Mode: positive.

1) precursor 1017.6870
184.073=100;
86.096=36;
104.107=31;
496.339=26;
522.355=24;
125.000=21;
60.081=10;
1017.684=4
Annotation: Small ions: 104.107 C5H14NO+, 86.096 C5H12N+, 60.081 C3H10N+. Elutes at 7.6 min.

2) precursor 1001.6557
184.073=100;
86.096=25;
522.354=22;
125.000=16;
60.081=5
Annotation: Small ions: 86.096 C5H12N+, 60.081 C3H10N+. Elutes at 7.6 min.

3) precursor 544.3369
146.982=100 = C2H5NaO4P+;
485.263=99 = C23H43NaO7P+ (loss of C3H9N);
86.096=93 = C5H12N+;
544.337=89 = precursor;
69.070=37 = C5H9+;
339.289=26 = C21H39O3+;
83.086=26 = C6H11+;
55.055=23 = C4H7+;
95.085=23 = C7H11+;
81.070=20 = C6H9+;
67.054=19 = C5H7+;
57.070=17 = C4H9+;
71.073=15;
57.034=14 = C3H5O+;
121.101=13 = C9H13+;
97.101=11 = C7H13+;
93.070=11 = C7H9+;
184.074=10;
135.117=10 = C10H15+;
71.085=7 = C5H11+;
109.101=7 = C8H13+;
107.085=7 = C8H11+
Annotation: Likely the lipid LPC 18:1 (C26H52NO7P, [M+Na]+). Estimated probability 0.89. Elutes at 7.7 min.

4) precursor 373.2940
355.284=100 = C21H39O4+ (loss of H2O);
71.085=60 = C5H11+;
299.258=53 = C18H35O3+ (loss of C3H6O2);
83.085=41 = C6H11+;
95.085=41 = C7H11+;
69.070=37 = C5H9+;
81.070=37 = C6H9+;
97.101=37 = C7H13+;
55.054=31 = C4H7+;
99.080=31 = C6H11O+;
67.054=23 = C5H7+;
109.101=19 = C8H13+;
57.070=18 = C4H9+;
111.117=14 = C8H15+;
85.101=13 = C6H13+;
263.236=11 = C18H31O+ (loss of C3H10O4);
253.252=9 = C17H33O+ (loss of C4H8O4);
123.117=8 = C9H15+;
113.096=8 = C7H13O+;
147.116=8 = C11H15+;
245.226=8 = C18H29+ (loss of C3H12O5);
93.070=7 = C7H9+
Annotation: Likely the lipid MG 18:1;O (C21H40O5, [M+H]+). Estimated probability 0.80. Elutes at 7.7 min.

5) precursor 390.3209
355.284=100 = C21H39O4+ (loss of H2O + NH3);
299.258=32 = C18H35O3+ (loss of C3H9NO2);
95.085=23 = C7H11+;
69.070=23 = C5H9+;
85.101=23 = C6H13+;
81.070=18 = C6H9+;
83.085=17 = C6H11+;
113.096=17 = C7H13O+;
97.101=16 = C7H13+;
57.070=13 = C4H9+;
67.054=12 = C5H7+;
55.054=11 = C4H7+;
109.101=8 = C8H13+;
71.085=8 = C5H11+;
111.117=6 = C8H15+;
123.117=5 = C9H15+;
135.116=5 = C10H15+;
93.070=5 = C7H9+
Annotation: A weak lead: MG 18:1;O, C21H40O5, [M+NH4]+. Estimated probability 0.68. Elutes at 7.7 min.

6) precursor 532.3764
104.107=100 = C5H14NO+;
86.096=34 = C5H12N+;
532.376=26 = precursor;
390.307=22;
125.000=18 = C2H6O4P+;
184.073=17 = C5H15NO4P+;
60.081=13 = C3H10N+;
391.313=12;
67.054=11 = C5H7+;
81.070=8 = C6H9+;
79.054=7 = C6H7+;
95.085=6 = C7H11+;
71.073=5;
93.070=5 = C7H9+;
55.054=5 = C4H7+;
69.070=5 = C5H9+;
98.984=4 = H4O4P+
Annotation: A weak lead: LPC O-20:3, C28H54NO6P, [M+H]+. Estimated probability 0.75. Elutes at 7.7 min.

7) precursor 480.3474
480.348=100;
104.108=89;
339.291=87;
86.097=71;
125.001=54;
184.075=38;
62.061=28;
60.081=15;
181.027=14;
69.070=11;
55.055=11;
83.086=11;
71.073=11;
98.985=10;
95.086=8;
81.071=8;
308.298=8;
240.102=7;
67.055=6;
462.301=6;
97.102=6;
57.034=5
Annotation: Formula candidates: C31H46NO3+ (score 0.73, explains 68%). Top candidate: [M+H]+ of C31H45NO3. If C31H46NO3+: fragments: 240.102 C15H14NO2+, 104.108 C5H14NO+, 97.102 C7H13+, 95.086 C7H11+, 86.097 C5H12N+, 83.086 C6H11+, 81.071 C6H9+, 69.070 C5H9+, 67.055 C5H7+, 62.061 C2H8NO+, 60.081 C3H10N+, 57.034 C3H5O+, 55.055 C4H7+. Elutes at 7.8 min.

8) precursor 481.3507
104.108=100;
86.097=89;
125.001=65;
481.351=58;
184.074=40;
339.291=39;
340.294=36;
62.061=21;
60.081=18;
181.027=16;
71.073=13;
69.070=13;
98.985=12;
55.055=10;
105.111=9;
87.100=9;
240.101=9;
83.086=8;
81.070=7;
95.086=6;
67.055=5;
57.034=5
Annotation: Small ions: 104.108 C5H14NO+, 86.097 C5H12N+, 83.086 C6H11+, 81.070 C6H9+, 69.070 C5H9+, 67.055 C5H7+, 62.061 C2H8NO+, 60.081 C3H10N+, 57.034 C3H5O+, 55.055 C4H7+. Elutes at 7.8 min.

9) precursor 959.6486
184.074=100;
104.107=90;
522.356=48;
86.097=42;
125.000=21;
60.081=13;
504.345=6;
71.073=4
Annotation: Small ions: 104.107 C5H14NO+, 86.097 C5H12N+, 60.081 C3H10N+. Elutes at 7.8 min.

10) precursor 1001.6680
104.107=100 = C5H14NO+;
184.074=74;
522.356=68;
86.097=57 = C5H12N+;
480.346=50;
125.000=34;
60.081=16 = C3H10N+;
71.073=6;
504.342=5
Annotation: Ion formula probably C48H104KN2O12P2+. This ion alone may not settle the call. Estimated probability 0.67. Elutes at 7.8 min.

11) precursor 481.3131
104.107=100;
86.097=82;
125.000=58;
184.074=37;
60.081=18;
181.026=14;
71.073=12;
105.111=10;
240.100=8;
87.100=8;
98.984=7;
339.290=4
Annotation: A weak lead: LPC 15:1, C23H46NO7P, [M+H]+. The selected precursor is its M+1 isotope peak. Estimated probability 0.82. Elutes at 7.8 min.

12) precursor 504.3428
104.107=100 = C5H14NO+;
445.268=60 = C21H43NaO6P+ (loss of C3H9N);
504.342=43 = precursor;
86.096=33 = C5H12N+;
146.982=10 = C2H5NaO4P+;
60.081=5 = C3H10N+;
71.073=4
Annotation: A weak lead: LPC O-16:0, C24H52NO6P, [M+Na]+. Estimated probability 0.64. Elutes at 7.8 min.

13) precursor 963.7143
104.107=100 = C5H14NO+;
482.360=73 = C24H53NO6P+;
86.096=28 = C5H12N+;
184.073=17 = C5H15NO4P+;
125.000=16 = C2H6O4P+;
60.081=11 = C3H10N+;
963.712=5 = precursor
Annotation: Ion formula probably C48H105N2O12P2+. Likely class: Glycerophospholipids. Estimated probability 0.89. Elutes at 7.8 min.

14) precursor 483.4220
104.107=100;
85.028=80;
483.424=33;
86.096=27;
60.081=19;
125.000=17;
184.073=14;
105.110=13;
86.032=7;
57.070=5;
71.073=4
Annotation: Ion formula probably C29H56NO4+. The selected precursor is its M+1 isotope peak. Estimated probability 0.66. Elutes at 7.8 min.

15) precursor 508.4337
104.107=100 = C5H14NO+;
86.096=28 = C5H12N+;
125.000=17;
184.073=15 = C9H12O4+•;
60.081=12 = C3H10N+;
85.028=6 = C4H5O2+;
71.073=4
Annotation: Ion formula probably C31H58NO4+. This scan alone may not settle the call. Estimated probability 0.73. Elutes at 7.9 min.

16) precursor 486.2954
443.253=100 = C21H41NaO6P+ (loss of C2H5N);
486.297=43 = precursor;
176.992=25 = C3H7NaO5P+;
425.242=8 = C21H39NaO5P+ (loss of C2H7NO);
120.966=8;
91.068=6
Annotation: Likely the lipid LPE O-18:2 (C23H46NO6P, [M+Na]+). Estimated probability 0.89. Elutes at 7.9 min.

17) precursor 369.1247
327.078=100 = C18H16O4P+ (loss of C3H6);
233.036=20 = C12H10O3P+ (loss of C9H12O);
152.062=20 = C12H8+•;
153.070=20 = C12H9+;
369.124=17 = precursor;
251.047=11 = C12H12O4P+ (loss of C9H10);
105.045=10;
95.049=8 = C6H7O+;
91.065=7;
215.026=6;
228.094=6;
168.057=6;
77.039=5 = C6H5+
Annotation: Tentatively diphenyl (4-propan-2-ylphenyl) phosphate, CC(C)c1ccc(OP(=O)(Oc2ccccc2)Oc2ccccc2)cc1 or a related isomer (C21H21O4P, [M+H]+). Likely class: Organic phosphoric acids and derivatives. Estimated probability 0.50. Elutes at 7.9 min.
Structure candidates for C21H21O4P [M+H]+, most likely first: 2-Isopropylphenyl diphenyl phosphate, CC(C)c1ccccc1OP(=O)(Oc1ccccc1)Oc1ccccc1, p=0.30 | diphenyl (4-propan-2-ylphenyl) phosphate, CC(C)c1ccc(OP(=O)(Oc2ccccc2)Oc2ccccc2)cc1, p=0.19 | diphenyl (3-propan-2-ylphenyl) phosphate, CC(C)c1cccc(OP(=O)(Oc2ccccc2)Oc2ccccc2)c1, p=0.03 | not listed, p=0.48

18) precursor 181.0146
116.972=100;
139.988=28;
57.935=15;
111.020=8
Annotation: Reads as inorganic or metal-containing ion. Estimated probability 0.80. Elutes at 7.9 min.

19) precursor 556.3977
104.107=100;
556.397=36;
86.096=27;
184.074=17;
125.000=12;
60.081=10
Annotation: Formula candidates: C27H59NO8P+ (score 0.47, explains 87%). Small ions: 104.107 C5H14NO+, 86.096 C5H12N+, 60.081 C3H10N+. Elutes at 7.9 min.

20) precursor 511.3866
104.107=100 = C5H14NO+;
184.073=45 = C5H15NO4P+;
86.096=38 = C5H12N+;
105.110=27;
125.000=20 = C2H6O4P+;
60.081=15 = C3H10N+;
87.100=8;
185.077=8;
106.112=5;
71.073=5
Annotation: A weak lead: LPC O-17:1, C25H52NO6P, [M+NH4]+. This ion alone may not settle the call. Estimated probability 0.52. Elutes at 7.9 min.

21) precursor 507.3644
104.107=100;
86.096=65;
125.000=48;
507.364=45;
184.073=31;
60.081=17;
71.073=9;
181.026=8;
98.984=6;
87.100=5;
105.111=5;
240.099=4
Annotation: Likely the lipid LPC O-18:2 (C26H52NO6P, [M+H]+). The selected precursor is its M+1 isotope peak. Estimated probability 0.87. Elutes at 8.0 min.

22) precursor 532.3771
532.376=100 = precursor;
104.107=72 = C5H14NO+;
86.096=57 = C5H12N+;
125.000=39 = C2H6O4P+;
184.073=32 = C5H15NO4P+;
60.081=12 = C3H10N+;
181.026=9 = C5H10O5P+;
71.073=8;
240.099=7 = C8H19NO5P+;
98.984=5 = H4O4P+;
391.319=3 = C25H43O3+ (loss of C3H12NO3P)
Annotation: A weak lead: LPC O-20:3, C28H54NO6P, [M+H]+. Estimated probability 0.78. Elutes at 8.0 min.

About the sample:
Organism or sample type: Homo sapiens
MS platform: Q Exactive
Sample: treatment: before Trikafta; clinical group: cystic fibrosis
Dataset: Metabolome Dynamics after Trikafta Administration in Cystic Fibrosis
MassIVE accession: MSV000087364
